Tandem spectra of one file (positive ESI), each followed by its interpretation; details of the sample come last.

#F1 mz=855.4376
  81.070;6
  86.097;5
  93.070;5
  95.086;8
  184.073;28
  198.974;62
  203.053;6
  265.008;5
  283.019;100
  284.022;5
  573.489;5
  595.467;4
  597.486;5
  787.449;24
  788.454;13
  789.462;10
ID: Low-mass fragments fit 95.086 C7H11+, 93.070 C7H9+, 81.070 C6H9+. RT = 7.8 min

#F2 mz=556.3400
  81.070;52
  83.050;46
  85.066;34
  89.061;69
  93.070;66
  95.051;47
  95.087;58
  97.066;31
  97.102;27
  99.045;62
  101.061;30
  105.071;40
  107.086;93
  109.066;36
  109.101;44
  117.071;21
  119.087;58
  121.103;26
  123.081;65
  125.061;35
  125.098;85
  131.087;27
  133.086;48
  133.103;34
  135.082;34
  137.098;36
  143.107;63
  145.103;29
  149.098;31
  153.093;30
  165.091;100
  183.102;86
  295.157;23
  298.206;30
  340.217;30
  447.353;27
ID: Low-mass fragments fit 107.086 C8H11+, 99.045 C5H7O2+, 93.070 C7H9+. RT = 5.0 min

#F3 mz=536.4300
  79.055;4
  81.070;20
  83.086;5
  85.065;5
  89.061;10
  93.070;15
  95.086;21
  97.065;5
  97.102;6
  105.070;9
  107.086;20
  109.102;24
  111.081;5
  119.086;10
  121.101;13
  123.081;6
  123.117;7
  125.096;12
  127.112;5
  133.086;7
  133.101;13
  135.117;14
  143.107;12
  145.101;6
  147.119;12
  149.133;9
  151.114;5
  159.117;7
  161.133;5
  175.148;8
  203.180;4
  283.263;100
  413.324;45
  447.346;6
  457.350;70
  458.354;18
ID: Main product ions: 283.263 C18H35O2+, 109.102 C8H13+, 107.086 C8H11+, 95.086 C7H11+, 93.070 C7H9+, 81.070 C6H9+. Ion C32H58NO5+, likely [M+NH4]+ of C32H54O5; structure open. RT = 5.8 min

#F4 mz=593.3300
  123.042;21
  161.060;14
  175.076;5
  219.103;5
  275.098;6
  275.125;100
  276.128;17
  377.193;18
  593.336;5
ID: Ion C30H50NaO10+, likely [M+Na]+ of C30H50O10; structure open. Another ion of the same compound would help confirm this. RT = 5.1 min

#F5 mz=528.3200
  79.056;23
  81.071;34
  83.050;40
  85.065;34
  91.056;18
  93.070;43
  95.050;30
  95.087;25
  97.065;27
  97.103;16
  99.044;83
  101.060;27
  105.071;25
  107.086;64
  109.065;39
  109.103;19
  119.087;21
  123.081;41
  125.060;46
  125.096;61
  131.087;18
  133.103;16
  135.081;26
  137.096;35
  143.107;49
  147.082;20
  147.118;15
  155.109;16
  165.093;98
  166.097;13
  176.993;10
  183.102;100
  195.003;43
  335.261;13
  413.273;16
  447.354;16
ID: Low-mass fragments fit 107.086 C8H11+, 99.044 C5H7O2+, 93.070 C7H9+. RT = 5.0 min

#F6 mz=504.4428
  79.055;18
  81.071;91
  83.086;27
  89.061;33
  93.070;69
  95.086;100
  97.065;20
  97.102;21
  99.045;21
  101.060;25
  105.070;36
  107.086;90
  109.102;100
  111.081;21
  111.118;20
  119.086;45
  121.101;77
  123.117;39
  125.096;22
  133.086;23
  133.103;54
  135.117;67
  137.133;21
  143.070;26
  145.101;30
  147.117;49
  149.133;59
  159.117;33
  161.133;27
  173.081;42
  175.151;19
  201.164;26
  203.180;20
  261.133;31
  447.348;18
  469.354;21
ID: Fragment formulas: 109.102 C8H13+, 95.086 C7H11+, 81.071 C6H9+. Ion C32H58NO3+, likely [M+NH4]+ of C32H54O3; structure open. RT = 5.9 min

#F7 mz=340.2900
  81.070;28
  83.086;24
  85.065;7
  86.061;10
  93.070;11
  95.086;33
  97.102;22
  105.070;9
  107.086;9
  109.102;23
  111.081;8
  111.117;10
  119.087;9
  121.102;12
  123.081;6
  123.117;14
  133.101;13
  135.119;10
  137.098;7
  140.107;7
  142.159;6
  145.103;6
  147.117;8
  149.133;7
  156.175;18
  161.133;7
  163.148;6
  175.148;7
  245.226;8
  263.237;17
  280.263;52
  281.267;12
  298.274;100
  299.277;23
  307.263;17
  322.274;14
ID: Low-mass fragments fit 95.086 C7H11+, 83.086 C6H11+, 81.070 C6H9+. RT = 5.6 min

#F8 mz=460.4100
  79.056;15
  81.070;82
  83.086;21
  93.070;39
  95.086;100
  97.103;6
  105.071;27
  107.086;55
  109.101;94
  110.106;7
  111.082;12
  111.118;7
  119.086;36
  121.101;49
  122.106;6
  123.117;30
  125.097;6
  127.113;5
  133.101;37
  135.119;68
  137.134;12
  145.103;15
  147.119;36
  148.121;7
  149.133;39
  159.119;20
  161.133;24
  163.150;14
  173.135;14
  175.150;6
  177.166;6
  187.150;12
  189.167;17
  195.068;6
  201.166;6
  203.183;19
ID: Low-mass fragments fit 109.101 C8H13+, 95.086 C7H11+, 81.070 C6H9+. RT = 6.3 min

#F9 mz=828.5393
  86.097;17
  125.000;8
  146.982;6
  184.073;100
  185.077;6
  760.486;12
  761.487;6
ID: Likely the lipid PC 36:5;O3 (C44H78NO11P, [M+H]+). RT = 7.8 min

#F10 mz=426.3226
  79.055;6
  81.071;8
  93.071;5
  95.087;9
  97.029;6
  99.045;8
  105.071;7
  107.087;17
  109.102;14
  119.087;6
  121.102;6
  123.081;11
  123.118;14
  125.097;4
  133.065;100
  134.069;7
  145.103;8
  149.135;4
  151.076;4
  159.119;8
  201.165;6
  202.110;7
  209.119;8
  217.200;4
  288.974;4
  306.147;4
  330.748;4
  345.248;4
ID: Assigned ions: 133.065 C9H9O+, 123.118 C9H15+, 123.081 C8H11O+, 109.102 C8H13+, 95.087 C7H11+, 81.071 C6H9+. Ion formula probably C24H44NO5+. RT = 4.7 min

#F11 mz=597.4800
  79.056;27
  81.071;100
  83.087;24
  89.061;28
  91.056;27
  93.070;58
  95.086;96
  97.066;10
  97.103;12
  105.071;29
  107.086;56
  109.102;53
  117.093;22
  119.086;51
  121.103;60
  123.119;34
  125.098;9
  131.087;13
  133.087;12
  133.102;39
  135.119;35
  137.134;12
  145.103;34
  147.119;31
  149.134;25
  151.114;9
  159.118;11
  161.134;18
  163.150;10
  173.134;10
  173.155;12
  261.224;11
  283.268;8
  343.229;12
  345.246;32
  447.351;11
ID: Low-mass fragments fit 95.086 C7H11+, 93.070 C7H9+, 81.071 C6H9+. RT = 6.5 min

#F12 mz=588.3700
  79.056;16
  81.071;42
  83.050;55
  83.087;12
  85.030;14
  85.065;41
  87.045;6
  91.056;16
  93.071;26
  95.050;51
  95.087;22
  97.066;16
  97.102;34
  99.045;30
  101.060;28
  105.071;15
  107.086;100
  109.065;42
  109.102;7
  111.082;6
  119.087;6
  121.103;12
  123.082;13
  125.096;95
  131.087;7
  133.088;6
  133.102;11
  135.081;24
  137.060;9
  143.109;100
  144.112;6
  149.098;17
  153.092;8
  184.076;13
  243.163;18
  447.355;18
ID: Ion formula probably C30H54NO10+. RT = 5.1 min

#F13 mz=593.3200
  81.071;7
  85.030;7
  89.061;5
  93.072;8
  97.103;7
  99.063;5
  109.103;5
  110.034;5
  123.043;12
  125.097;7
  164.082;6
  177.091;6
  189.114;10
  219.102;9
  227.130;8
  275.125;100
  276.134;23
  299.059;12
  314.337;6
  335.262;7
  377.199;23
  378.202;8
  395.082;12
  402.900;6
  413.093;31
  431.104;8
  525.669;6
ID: Low-mass fragments fit 125.097 C8H13O+, 89.061 C4H9O2+, 81.071 C6H9+. RT = 4.8 min

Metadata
Source: Zea mays
Instrument: Q-Exactive
Sample: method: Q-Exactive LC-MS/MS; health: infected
Study: 3D-Maize I
Accession: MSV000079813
